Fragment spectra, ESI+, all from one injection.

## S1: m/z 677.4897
big peaks, 50-100%: 677.4895 [precursor]. mid-size peaks, 10-50%: 365.1414. small peaks, 0-10%: 675.4741,675.4389,366.1431,338.1127,337.1098,184.0760,133.0875 [C6H13O3+].
ID: Best ion formula, uncertain: C34H70NaO11+. This ion alone may not settle the call. Retention time: 7.8 min.

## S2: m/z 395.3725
big peaks, 50-100%: 395.3723 [precursor],159.1192,147.1185 [C11H15+],145.1031 [C11H13+],133.1024 [C10H13+]. mid-size peaks, 10-50%: 213.1676,199.1504 [C15H19+ loss of C14H28],185.1351 [C14H17+],173.1349 [C13H17+],161.1348,157.1033 [C12H13+],143.0870 [C11H11+],131.0875 [C10H11+],123.1185 [C9H15+],119.0873 [C9H11+],117.0714 [C9H9+],109.1022 [C8H13+],107.0865 [C8H11+],105.0710 [C8H9+],95.0867 [C7H11+],93.0709 [C7H9+],81.0713 [C6H9+].
ID: Best ion formula, uncertain: C29H47+. Class: Steroids and steroid derivatives. A better scan would help confirm this. Retention time: 7.8 min.

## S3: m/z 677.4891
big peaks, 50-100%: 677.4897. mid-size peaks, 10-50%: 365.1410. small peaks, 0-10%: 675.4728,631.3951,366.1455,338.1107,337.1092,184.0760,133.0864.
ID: Best ion formula, uncertain: C34H70NaO11+. This ion alone may not settle the call. Retention time: 7.8 min.

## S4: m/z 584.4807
big peaks, 50-100%: 177.1142 [C8H17O4+],133.0877 [C6H13O3+],89.0607 [C4H9O2+]. mid-size peaks, 10-50%: 584.4808 [precursor],567.4520 [C30H63O9+ loss of NH3],558.0239,371.2319 [C16H35O9+],197.2291 [C14H29+],85.1026 [C6H13+]. small peaks, 0-10%: 568.4598,409.3525,329.3138,327.2060 [C14H31O8+],285.2813 [C18H37O2+],270.3178 [C18H40N+],221.1433,178.1177,134.0896,127.1489 [C9H19+],99.1174 [C7H15+],87.0447 [C4H7O2+],71.0867 [C5H11+].
ID: Best ion formula, uncertain: C30H66NO9+. A better scan would help confirm this. Retention time: 7.8 min.
Candidates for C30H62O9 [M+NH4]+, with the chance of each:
  CCCCCCCCCCCCCCOCCOCCOCCOCCOCCOCCOCCOCCO (32%)
  not listed (68%)

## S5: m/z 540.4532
big peaks, 50-100%: 133.0872,89.0605. mid-size peaks, 10-50%: 523.4249 [C28H59O8+ loss of NH3],340.3231,327.2060 [C14H31O8+],197.2305,177.1149,85.1014 [C6H13+]. small peaks, 0-10%: 537.3843,329.3098,328.2142,285.2836,283.1779 [C12H27O7+],221.1413,178.1176,175.1366,151.0999,141.1656 [C10H21+],127.1494 [C9H19+],117.0923 [C6H13O2+],113.1335 [C8H17+],71.0862 [C5H11+].
ID: Best ion formula, uncertain: C28H62NO8+. A better scan would help confirm this. Retention time: 7.9 min.

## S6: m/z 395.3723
big peaks, 50-100%: 395.3720 [precursor],159.1189 [C12H15+],147.1189 [C11H15+],145.1031 [C11H13+]. mid-size peaks, 10-50%: 213.1670,199.1507 [C15H19+ loss of C14H28],173.1345 [C13H17+],161.1348,160.1231,157.1035,143.0876 [C11H11+],133.1028 [C10H13+],131.0867 [C10H11+],123.1185 [C9H15+],121.1025 [C9H13+],119.0873 [C9H11+],117.0713 [C9H9+],109.1022 [C8H13+],107.0871 [C8H11+],105.0711 [C8H9+],95.0865 [C7H11+],81.0710 [C6H9+].
ID: Best ion formula, uncertain: C29H47+. A better scan would help confirm this. Retention time: 7.9 min.

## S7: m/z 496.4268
big peaks, 50-100%: 494.5725,133.0880. mid-size peaks, 10-50%: 494.3310,493.3356,283.1797,177.1154,134.0917,89.0608,85.1005 [C6H13+]. small peaks, 0-10%: 494.3971,480.4107,479.3950 [C26H55O7+ loss of NH3],477.3356,439.2068,284.1841,281.1931,239.1534,197.2312,195.1240 [C8H19O5+],142.0868,127.1502 [C9H19+],113.1347 [C8H17+].
ID: Best ion formula, uncertain: C26H58NO7+. A better scan would help confirm this. Retention time: 7.9 min.

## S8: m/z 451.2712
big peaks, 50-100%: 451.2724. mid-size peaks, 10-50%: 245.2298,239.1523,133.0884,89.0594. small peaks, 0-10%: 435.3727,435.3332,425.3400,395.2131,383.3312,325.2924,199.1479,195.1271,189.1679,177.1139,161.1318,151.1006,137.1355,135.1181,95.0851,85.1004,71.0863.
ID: Best ion formula, uncertain: C23H40NaO7+. This ion alone may not settle the call. Retention time: 7.9 min.

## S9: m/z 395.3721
big peaks, 50-100%: 395.3725 [precursor],159.1190 [C12H15+],147.1186 [C11H15+],145.1031 [C11H13+]. mid-size peaks, 10-50%: 213.1671,199.1509 [C15H19+ loss of C14H28],185.1346 [C14H17+],173.1351,161.1339 [C12H17+],157.1032 [C12H13+],135.1187 [C10H15+],133.1025 [C10H13+],131.0870 [C10H11+],123.1186 [C9H15+],119.0871 [C9H11+],117.0713 [C9H9+],109.1021 [C8H13+],107.0867 [C8H11+],105.0709 [C8H9+],95.0869 [C7H11+],93.0712 [C7H9+],81.0708 [C6H9+].
ID: Best ion formula, uncertain: C29H47+. A better scan would help confirm this. Retention time: 7.9 min.

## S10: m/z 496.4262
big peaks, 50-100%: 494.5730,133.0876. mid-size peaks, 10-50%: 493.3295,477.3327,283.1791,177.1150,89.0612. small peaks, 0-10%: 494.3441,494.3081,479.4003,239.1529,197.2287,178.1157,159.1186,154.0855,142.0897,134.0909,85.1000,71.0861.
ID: Best ion formula, uncertain: C26H58NO7+. A better scan would help confirm this. Retention time: 7.9 min.

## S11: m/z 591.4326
big peaks, 50-100%: 411.3671 [C29H47O+ loss of C6H12O6]. mid-size peaks, 10-50%: 412.3703. small peaks, 0-10%: 589.4348,429.3775,413.3746.
ID: Ion C35H59O7+, likely [M+H]+ of C35H58O7; structure open. A better scan would help confirm this. Retention time: 8.0 min.
Candidates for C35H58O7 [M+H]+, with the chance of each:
  CCC(CCC(C)C1CCC2C3C(=O)C=C4CC(OC5OC(CO)C(O)C(O)C5O)CCC4(C)C3CCC12C)C(C)C (34%)
  not listed (66%)

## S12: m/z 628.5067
big peaks, 50-100%: 133.0875 [C6H13O3+],89.0605 [C4H9O2+]. mid-size peaks, 10-50%: 628.5053 [precursor],625.0463,611.4785 [C32H67O10+ loss of NH3],415.2610,285.2843,221.1431,177.1138 [C8H17O4+]. small peaks, 0-10%: 625.4380,612.4828,333.2827 [C22H37O2+],329.3102,289.2577,198.2304,197.2296,155.1800 [C11H23+],134.0904,127.1514,99.1172 [C7H15+],85.1019 [C6H13+],71.0873 [C5H11+].
ID: Best ion formula, uncertain: C32H70NO10+. A better scan would help confirm this. Retention time: 8.0 min.
Candidates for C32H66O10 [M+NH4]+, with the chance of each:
  CCCCCCCCCCCCCCOCCOCCOCCOCCOCCOCCOCCOCCOCCO (30%)
  CCCCCCCCOCCOCCOCCOCCOCCOCCOCCOCCOCCOCCCCCC (4%)
  CCCCCCCOCCOCCOCCOCCOCCOCCOCCOCCOCCOCCCCCCC (3%)
  not listed (63%)

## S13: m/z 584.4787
big peaks, 50-100%: 133.0875 [C6H13O3+],89.0607 [C4H9O2+]. mid-size peaks, 10-50%: 567.4537 [C30H63O9+ loss of NH3],558.0231,371.2305 [C16H35O9+],197.2300,177.1142 [C8H17O4+]. small peaks, 0-10%: 584.4736 [precursor],582.3779,581.3563,568.4565,329.3048,285.2797 [C18H37O2+],283.1765 [C12H27O7+],221.1396 [C10H21O5+],178.1184,141.1672,134.0879,117.0924 [C6H13O2+],97.1019 [C7H13+],90.0650,85.1016 [C6H13+].
ID: [M+NH4]+ of C30H62O9; a weak lead is CCCCCCCCCCCCCCOCCOCCOCCOCCOCCOCCOCCOCCO or something close to it. Class: Organooxygen compounds. Retention time: 8.1 min.
Candidates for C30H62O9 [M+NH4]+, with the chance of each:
  CCCCCCCCCCCCCCOCCOCCOCCOCCOCCOCCOCCOCCO (61%)
  not listed (39%)

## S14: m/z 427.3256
big peaks, 50-100%: 381.3189 [C27H41O+ loss of CH2O2],340.2797. mid-size peaks, 10-50%: 425.3381,409.3142 [C28H41O2+ loss of H2O],382.3218,341.2840,339.2723 [C24H35O+ loss of C4H8O2],325.2570 [C23H33O+ loss of C5H10O2],311.2396 [C22H31O+ loss of C6H12O2],289.1833 [C18H25O3+ loss of C10H18],243.1786,201.1306,187.1136 [C13H15O+],157.1037,149.1331 [C11H17+],145.1025 [C11H13+],121.1017 [C9H13+],109.1020 [C8H13+],107.0842 [C8H11+],105.0700 [C8H9+],95.0876 [C7H11+],81.0701 [C6H9+].
ID: Best ion formula, uncertain: C28H43O3+. A better scan would help confirm this. Retention time: 8.1 min.

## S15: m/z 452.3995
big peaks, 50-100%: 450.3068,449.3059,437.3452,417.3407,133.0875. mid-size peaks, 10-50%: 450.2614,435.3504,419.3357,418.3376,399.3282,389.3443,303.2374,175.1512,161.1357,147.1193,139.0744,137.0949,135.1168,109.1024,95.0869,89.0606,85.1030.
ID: Best ion formula, uncertain: C24H54NO6+. A better scan would help confirm this. Much of the strong signal is not assigned to this ion. Retention time: 8.2 min.

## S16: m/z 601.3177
big peaks, 50-100%: 601.3175 [precursor]. mid-size peaks, 10-50%: 545.2543 [C24H43NaO10P+ loss of C4H8],527.2442 [C24H41NaO9P+ loss of C4H10O],499.2485,471.1813 [C20H33NaO9P+ loss of C8H18O],315.1006,259.0374,179.0699. small peaks, 0-10%: 599.4191,546.2585,528.2465,502.2681,501.2632,500.2517,472.1844,445.2002,443.1859,427.1910,316.1033,260.0402,215.0471,177.0312.
ID: Ion C28H51NaO10P+, likely [M+Na]+ of C28H51O10P; structure open. A better scan would help confirm this. Retention time: 8.2 min.

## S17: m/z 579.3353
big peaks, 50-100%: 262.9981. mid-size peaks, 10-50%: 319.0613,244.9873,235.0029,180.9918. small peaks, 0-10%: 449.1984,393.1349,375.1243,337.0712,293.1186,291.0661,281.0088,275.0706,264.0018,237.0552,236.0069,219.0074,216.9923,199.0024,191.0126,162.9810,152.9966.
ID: Best ion formula, uncertain: C28H52O10P+. A better scan would help confirm this. Retention time: 8.3 min.

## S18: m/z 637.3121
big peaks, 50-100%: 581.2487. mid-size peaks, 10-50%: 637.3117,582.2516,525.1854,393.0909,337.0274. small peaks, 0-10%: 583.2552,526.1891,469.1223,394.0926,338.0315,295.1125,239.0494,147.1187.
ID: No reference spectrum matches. Candidate ion formulas, none certain: C29H49O15+ 0.08. Mass differences fit C4H8 to 581.2487. Retention time: 8.3 min.

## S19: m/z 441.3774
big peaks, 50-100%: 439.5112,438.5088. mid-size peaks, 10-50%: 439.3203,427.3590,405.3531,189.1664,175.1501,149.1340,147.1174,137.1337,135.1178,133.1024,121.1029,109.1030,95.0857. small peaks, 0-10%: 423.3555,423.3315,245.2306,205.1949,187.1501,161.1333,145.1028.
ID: The ion is C30H49O2+. A better scan would help confirm this. Retention time: 8.3 min.

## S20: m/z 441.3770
big peaks, 50-100%: 439.5085,438.5071,405.3551 [C30H45+ loss of 2 H2O]. mid-size peaks, 10-50%: 441.3749 [precursor],439.3237,423.3643 [C30H47O+ loss of H2O],201.1666 [C15H21+],189.1672,187.1498 [C14H19+],175.1502 [C13H19+],161.1340 [C12H17+],159.1181 [C12H15+],149.1340 [C11H17+],147.1176 [C11H15+],135.1173 [C10H15+],133.1020 [C10H13+],123.1181 [C9H15+],121.1019 [C9H13+],119.0863 [C9H11+],109.1026 [C8H13+],107.0859 [C8H11+],95.0864 [C7H11+].
ID: The ion is C30H49O2+. A better scan would help confirm this. Retention time: 8.4 min.
Candidates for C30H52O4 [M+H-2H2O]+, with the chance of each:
  Protopanaxatriol, CC(C)=CCCC(C)(O)C1CCC2(C)C1C(O)CC1C3(C)CCC(O)C(C)(C)C3C(O)CC12C (30%)
  not listed (70%)

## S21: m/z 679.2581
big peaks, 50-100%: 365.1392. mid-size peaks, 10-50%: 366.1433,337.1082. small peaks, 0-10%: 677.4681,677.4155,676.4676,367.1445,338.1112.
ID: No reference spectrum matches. Candidate ion formulas, none certain: C31H44NaO15+ 0.11. Retention time: 8.4 min.

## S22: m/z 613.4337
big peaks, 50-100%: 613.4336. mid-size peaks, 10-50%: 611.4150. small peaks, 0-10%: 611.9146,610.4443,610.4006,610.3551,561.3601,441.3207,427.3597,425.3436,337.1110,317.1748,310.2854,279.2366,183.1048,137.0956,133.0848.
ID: The ion is C32H62NaO9+. This ion alone may not settle the call. Retention time: 8.6 min.

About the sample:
Organism or sample type: Homo sapiens
MS platform: maXis
Preparation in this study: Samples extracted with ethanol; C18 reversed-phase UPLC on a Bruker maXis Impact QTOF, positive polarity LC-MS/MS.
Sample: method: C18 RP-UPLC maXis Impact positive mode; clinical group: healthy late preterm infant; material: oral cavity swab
